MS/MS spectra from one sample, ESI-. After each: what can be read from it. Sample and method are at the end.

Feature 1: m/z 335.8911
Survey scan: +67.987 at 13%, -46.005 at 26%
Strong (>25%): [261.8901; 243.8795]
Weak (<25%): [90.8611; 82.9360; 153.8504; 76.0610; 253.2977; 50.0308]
Likely inorganic or metal-containing ion. A better scan would help confirm this. RT = 827 s Collision energy 35.

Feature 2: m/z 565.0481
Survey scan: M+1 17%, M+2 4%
Strong (>25%): [78.9587 [O3P-]; 323.0277 [C9H12N2O9P-]; 96.9693 [H2O4P-]]
Weak (<25%): [565.0466 [precursor]; 158.9248; 241.0119 [C6H10O8P-]; 111.0198 [C4H3N2O2-]; 393.1525; 211.0008 [C5H8O7P-]; 366.8570; 89.9436; 104.8662; 67.9103; 272.9565 [C5H7O9P2-]]
C15H23N2O17P2-; most likely C15H24N2O17P2 as [M-H]-. No structure assigned. Class: Pyrimidine nucleotides. RT = 827 s Collision energy 35.
Possible structures for C15H24N2O17P2 [M-H]- (probability): Uridine diphosphate glucose, O=c1nc(O)ccn1C1OC(COP(=O)(O)OP(=O)(O)OC2OC(CO)C(O)C(O)C2O)C(O)C1O, p=30% | not listed, p=70%

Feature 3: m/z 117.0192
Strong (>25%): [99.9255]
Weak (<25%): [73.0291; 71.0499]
Best ion formula, uncertain: C4H5O4-. A better scan would help confirm this. Much of the strong signal is not assigned to this ion. The spectrum may be mixed. RT = 827 s Collision energy 35.

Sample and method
Sample origin: Homo sapiens
Mass spectrometer: Thermo Fusion Tribrid Orbitrap
Preparation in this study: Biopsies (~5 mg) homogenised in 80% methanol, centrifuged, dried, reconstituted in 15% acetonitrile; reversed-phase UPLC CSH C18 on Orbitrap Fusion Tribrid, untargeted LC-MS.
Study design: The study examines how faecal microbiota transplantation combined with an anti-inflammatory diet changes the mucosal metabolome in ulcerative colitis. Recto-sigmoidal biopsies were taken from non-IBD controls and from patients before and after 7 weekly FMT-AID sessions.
Material: colon biopsy
Treatment: none (non-IBD control)
Clinical group: non-IBD control
This injection: sample source: Biopsy
Project: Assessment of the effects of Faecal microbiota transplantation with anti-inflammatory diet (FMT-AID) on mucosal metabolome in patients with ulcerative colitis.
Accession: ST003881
